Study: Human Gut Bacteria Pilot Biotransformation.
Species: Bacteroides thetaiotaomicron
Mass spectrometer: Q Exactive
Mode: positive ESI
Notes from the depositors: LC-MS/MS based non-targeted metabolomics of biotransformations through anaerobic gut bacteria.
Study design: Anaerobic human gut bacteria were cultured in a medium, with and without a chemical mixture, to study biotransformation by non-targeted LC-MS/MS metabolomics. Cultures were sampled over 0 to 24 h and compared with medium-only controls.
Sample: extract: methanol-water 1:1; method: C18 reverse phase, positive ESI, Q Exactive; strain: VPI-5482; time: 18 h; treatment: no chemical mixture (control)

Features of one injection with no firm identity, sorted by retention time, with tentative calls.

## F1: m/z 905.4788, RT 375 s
m/z = 70.0659 h = 1.00 id = C4H8N+, m/z = 72.0816 h = 0.08 id = C4H10N+, m/z = 120.0812 h = 0.51 id = C8H10N+, m/z = 141.1025 h = 0.12 id = C7H13N2O+, m/z = 153.1024 h = 0.03, m/z = 169.0974 h = 0.14 id = C8H13N2O2+, m/z = 183.1131 h = 0.05 id = C9H15N2O2+, m/z = 199.1081 h = 0.31 id = C9H15N2O3+, m/z = 213.1240 h = 0.02, m/z = 217.1339 h = 0.33 id = C13H17N2O+, m/z = 219.1498 h = 0.22 id = C13H19N2O+, m/z = 227.1030 h = 0.44 id = C10H15N2O4+, m/z = 229.1186 h = 0.16 id = C10H17N2O4+, m/z = 245.1309 h = 0.13, m/z = 247.1464 h = 0.11, m/z = 288.1714 h = 0.02, m/z = 296.1605 h = 0.02, m/z = 316.1678 h = 0.05, m/z = 318.1812 h = 0.05 id = C17H24N3O3+, m/z = 321.1968 h = 0.02, m/z = 326.1709 h = 0.03, m/z = 344.1821 h = 0.50 id = C15H26N3O6+
Interpretation: [M+H]+ of C46H64N8O11; probably CC(NC(=O)C(NC(=O)C(N)Cc1ccccc1)C(C)C)C(=O)N1CCCC1C(=O)NC(Cc1ccccc1)C(=O)N1CCCC1C(=O)NC(CCC(=O)O)C(=O)NC(C(=O)O)C(C)C or a near isomer. Likely class: Carboxylic acids and derivatives. Estimated probability 0.74.
Chance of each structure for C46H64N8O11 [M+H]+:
- 74% CC(NC(=O)C(NC(=O)C(N)Cc1ccccc1)C(C)C)C(=O)N1CCCC1C(=O)NC(Cc1ccccc1)C(=O)N1CCCC1C(=O)NC(CCC(=O)O)C(=O)NC(C(=O)O)C(C)C
- 26% other

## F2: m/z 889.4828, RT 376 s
m/z = 70.0659 h = 1.00 id = C4H8N+, m/z = 72.0815 h = 0.06 id = C4H10N+, m/z = 86.0971 h = 0.02, m/z = 120.0812 h = 0.07 id = C8H10N+, m/z = 127.0869 h = 0.15 id = C6H11N2O+, m/z = 136.0759 h = 0.20 id = C8H10NO+, m/z = 155.0818 h = 0.28 id = C7H11N2O2+, m/z = 169.1335 h = 0.02, m/z = 183.1496 h = 0.05 id = C10H19N2O+, m/z = 217.1339 h = 0.33 id = C13H17N2O+, m/z = 229.1550 h = 0.84 id = C11H21N2O3+, m/z = 235.1443 h = 0.17 id = C13H19N2O2+, m/z = 245.1288 h = 0.14 id = C14H17N2O2+, m/z = 252.1346 h = 0.03, m/z = 263.1394 h = 0.12 id = C14H19N2O3+, m/z = 270.1448 h = 0.03, m/z = 286.1764 h = 0.18 id = C13H24N3O4+, m/z = 337.2244 h = 0.03, m/z = 360.1919 h = 0.03, m/z = 383.2294 h = 0.37
Interpretation: [M+H]+ of C46H64N8O10; a weak lead is CCC(C)C(NC(=O)C1CCCN1C(=O)CNC(=O)C1CCCN1C(=O)C(Cc1ccccc1)NC(=O)C1CCCN1C(=O)C(Cc1ccc(O)cc1)NC(=O)C(N)C(C)C)C(=O)O or something close to it. Likely class: Carboxylic acids and derivatives. Estimated probability 0.52.
Chance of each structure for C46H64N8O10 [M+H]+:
- 23% CCC(C)C(NC(=O)C1CCCN1C(=O)CNC(=O)C1CCCN1C(=O)C(Cc1ccccc1)NC(=O)C1CCCN1C(=O)C(Cc1ccc(O)cc1)NC(=O)C(N)C(C)C)C(=O)O
- 3% CCC(C)C(NC(=O)C1CCCN1C(=O)CNC(=O)C1CCCN1C(=O)C(Cc1ccccc1)NC(=O)C1CCCN1C(=O)C(NC(=O)C(N)Cc1ccc(O)cc1)C(C)C)C(=O)O (in silico)
- 74% other

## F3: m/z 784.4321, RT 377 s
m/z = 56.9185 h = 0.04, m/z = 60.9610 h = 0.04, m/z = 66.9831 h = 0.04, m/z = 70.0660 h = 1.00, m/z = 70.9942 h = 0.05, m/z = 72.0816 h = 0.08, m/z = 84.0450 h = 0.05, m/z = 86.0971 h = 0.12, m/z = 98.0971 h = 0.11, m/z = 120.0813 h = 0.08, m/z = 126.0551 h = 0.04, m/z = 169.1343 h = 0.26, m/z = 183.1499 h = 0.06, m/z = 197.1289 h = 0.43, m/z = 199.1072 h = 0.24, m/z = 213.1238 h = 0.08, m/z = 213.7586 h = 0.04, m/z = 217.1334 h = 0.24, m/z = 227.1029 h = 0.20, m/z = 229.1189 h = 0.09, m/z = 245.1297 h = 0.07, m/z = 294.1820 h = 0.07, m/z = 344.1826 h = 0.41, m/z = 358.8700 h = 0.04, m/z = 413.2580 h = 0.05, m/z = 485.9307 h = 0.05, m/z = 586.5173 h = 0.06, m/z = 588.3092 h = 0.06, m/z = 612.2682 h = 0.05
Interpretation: Small ions: 169.1343 C9H17N2O+, 120.0813 C8H10N+, 98.0971 C6H12N+, 86.0971 C5H12N+, 84.0450 C4H6NO+, 72.0816 C4H10N+, 70.0660 C4H8N+. Possible markers: 70.0660 (proline immonium). No confident formula. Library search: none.
